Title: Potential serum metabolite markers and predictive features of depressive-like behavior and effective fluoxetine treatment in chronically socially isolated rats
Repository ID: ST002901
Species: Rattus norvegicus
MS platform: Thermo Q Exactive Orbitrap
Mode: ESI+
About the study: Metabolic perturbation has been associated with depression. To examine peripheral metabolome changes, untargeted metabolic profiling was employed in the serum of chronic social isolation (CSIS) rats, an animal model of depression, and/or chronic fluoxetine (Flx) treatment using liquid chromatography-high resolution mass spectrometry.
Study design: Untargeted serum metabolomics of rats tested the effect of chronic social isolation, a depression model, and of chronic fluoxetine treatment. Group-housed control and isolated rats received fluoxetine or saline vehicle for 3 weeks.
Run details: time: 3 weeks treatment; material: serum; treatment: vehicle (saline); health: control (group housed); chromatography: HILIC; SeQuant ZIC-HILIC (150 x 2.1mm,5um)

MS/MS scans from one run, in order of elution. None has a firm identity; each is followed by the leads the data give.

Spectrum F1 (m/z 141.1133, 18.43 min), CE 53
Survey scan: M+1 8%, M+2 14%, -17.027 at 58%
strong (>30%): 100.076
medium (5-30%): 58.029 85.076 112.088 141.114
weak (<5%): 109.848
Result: The ion is C6H13N4+. Much of the strong signal is not assigned to this ion.

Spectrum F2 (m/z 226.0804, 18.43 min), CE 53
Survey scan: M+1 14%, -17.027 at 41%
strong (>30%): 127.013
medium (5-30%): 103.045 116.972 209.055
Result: The ion is C12H15ClNO+. The selected precursor is its M+2 isotope peak.

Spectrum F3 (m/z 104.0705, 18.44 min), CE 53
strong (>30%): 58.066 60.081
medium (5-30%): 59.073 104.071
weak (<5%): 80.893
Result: Ion C4H10NO2+, likely [M+H]+ of C4H9NO2; structure open. (p = 0.74) The spectrum may be mixed.
Assigned peaks: 58.066 C3H8N+ loss of CH2O2; 60.081 C3H10N+ loss of CO2; 104.071 C4H10NO2+ precursor

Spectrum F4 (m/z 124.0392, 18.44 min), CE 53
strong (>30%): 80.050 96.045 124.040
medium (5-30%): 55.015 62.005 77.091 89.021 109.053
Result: Tentatively nicotinic acid, O=C(O)c1cccnc1 (C6H5NO2, [M+H]+). Likely class: Pyridines and derivatives. (p = 0.56) The spectrum may be mixed.
Assigned peaks: 80.050 C5H6N+ loss of CO2; 96.045 C5H6NO+ loss of CO; 124.040 C6H6NO2+ precursor
Chance of each structure for C6H5NO2 [M+H]+: nicotinic acid, O=C(O)c1cccnc1, p=0.56; Isonicotinic acid, O=C(O)c1ccncc1, p=0.13; not listed, p=0.31

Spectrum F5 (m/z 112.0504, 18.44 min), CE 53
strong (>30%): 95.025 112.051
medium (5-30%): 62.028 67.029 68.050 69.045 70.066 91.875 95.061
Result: Ion C4H6N3O+, likely [M+H]+ of C4H5N3O; structure open.

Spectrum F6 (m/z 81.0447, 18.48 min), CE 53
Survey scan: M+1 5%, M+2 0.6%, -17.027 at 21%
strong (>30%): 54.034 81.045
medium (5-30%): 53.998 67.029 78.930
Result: Ion C4H5N2+, likely [M+H]+ of C4H4N2; structure open. (p = 0.87).
Assigned peaks: 54.034 C3H4N+ loss of HCN; 67.029 C3H3N2+ loss of CH2; 81.045 C4H5N2+ precursor
Chance of each structure for C4H4N2 [M+H]+: Pyrimidine, c1cncnc1, p=0.29; Pyridazine, c1ccnnc1, p=0.07; Pyrazine, c1cnccn1, p=0.07; not listed, p=0.57

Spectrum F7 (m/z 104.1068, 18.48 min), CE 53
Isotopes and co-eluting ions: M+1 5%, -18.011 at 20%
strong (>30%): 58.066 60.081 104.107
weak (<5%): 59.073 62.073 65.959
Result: Tentatively Choline, C[N+](C)(C)CCO (C5H14NO, [M]+). (p = 0.59).
Assigned peaks: 58.066 C3H8N+ loss of C2H6O; 60.081 C3H10N+ loss of C2H4O; 104.107 C5H14NO+ precursor
Chance of each structure for C5H14NO [M]+: Choline, C[N+](C)(C)CCO, p=0.59; not listed, p=0.41

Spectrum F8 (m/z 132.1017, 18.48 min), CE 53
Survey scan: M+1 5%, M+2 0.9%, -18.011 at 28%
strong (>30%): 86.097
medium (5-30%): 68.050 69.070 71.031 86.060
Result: Ion C6H14NO2+, likely [M+H]+ of C6H13NO2; structure open. Likely class: Carboxylic acids and derivatives. (p = 0.83).
Assigned peaks: 68.050 C4H6N+ loss of C2H8O2; 69.070 C5H9+ loss of CH5NO2; 86.060 C4H8NO+ loss of C2H6O; 86.097 C5H12N+ loss of CH2O2
Chance of each structure for C6H13NO2 [M+H]+: Leucine, CC(C)CC(N)C(=O)O, p=0.27; Isoleucine, CCC(C)C(N)C(=O)O, p=0.07; Norleucine, CCCCC(N)C(=O)O, p=0.03; not listed, p=0.63

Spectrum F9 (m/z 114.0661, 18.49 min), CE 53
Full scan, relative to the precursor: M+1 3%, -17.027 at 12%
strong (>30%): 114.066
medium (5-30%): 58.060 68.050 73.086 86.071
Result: The ion is C4H8N3O+.

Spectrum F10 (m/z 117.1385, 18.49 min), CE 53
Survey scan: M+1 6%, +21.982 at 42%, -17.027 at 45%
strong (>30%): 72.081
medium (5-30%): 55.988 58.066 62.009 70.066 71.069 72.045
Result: Tentatively Tetramethylethylenediamine, CN(C)CCN(C)C (C6H16N2, [M+H]+). (p = 0.62).
Assigned peaks: 58.066 C3H8N+ loss of C3H9N; 72.081 C4H10N+ loss of C2H7N
Chance of each structure for C6H16N2 [M+H]+: Tetramethylethylenediamine, CN(C)CCN(C)C, p=0.62; N,N'-Diethylethylenediamine, CCNCCNCC, p=0.09; not listed, p=0.29

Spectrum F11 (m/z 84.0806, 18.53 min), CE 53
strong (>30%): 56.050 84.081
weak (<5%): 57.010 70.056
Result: Ion C5H10N+, likely [M+H]+ of C5H9N; structure open. (p = 0.77) The spectrum may be mixed.
Assigned peaks: 56.050 C3H6N+ loss of C2H4; 84.081 C5H10N+ precursor
Chance of each structure for C5H9N [M+H]+: Pentanenitrile, CCCCC#N, p=0.33; 2-Methylbutyronitrile, CCC(C)C#N, p=0.09; not listed, p=0.58

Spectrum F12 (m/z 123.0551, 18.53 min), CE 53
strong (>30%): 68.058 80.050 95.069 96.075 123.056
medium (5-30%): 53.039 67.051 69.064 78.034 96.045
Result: The ion is C6H7N2O+. The spectrum may be mixed.

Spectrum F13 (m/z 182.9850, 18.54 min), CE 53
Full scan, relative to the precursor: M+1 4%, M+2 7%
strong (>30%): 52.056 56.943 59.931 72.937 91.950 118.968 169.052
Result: Likely inorganic or metal-containing ion. (p = 0.80)

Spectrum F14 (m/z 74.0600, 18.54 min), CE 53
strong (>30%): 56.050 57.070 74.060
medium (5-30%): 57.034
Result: Ion C3H8NO+, likely [M+H]+ of C3H7NO; structure open. The spectrum may be mixed.

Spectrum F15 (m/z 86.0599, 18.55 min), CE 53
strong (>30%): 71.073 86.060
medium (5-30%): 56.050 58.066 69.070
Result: Ion C4H8NO+, likely [M+H]+ of C4H7NO; structure open. The spectrum may be mixed.

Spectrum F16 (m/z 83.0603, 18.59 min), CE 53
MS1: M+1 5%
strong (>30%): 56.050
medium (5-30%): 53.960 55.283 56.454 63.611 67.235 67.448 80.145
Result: Ion C4H7N2+, likely [M+H]+ of C4H6N2; structure open. This scan alone may not settle the call. (p = 0.71).
Assigned peaks: 56.050 C3H6N+ loss of HCN
Chance of each structure for C4H6N2 [M+H]+: Fomepizole, Cc1cn[nH]c1, p=0.37; 1-Methylimidazole, Cn1ccnc1, p=0.10; 4-methylimidazole, Cc1cnc[nH]1, p=0.08; not listed, p=0.45
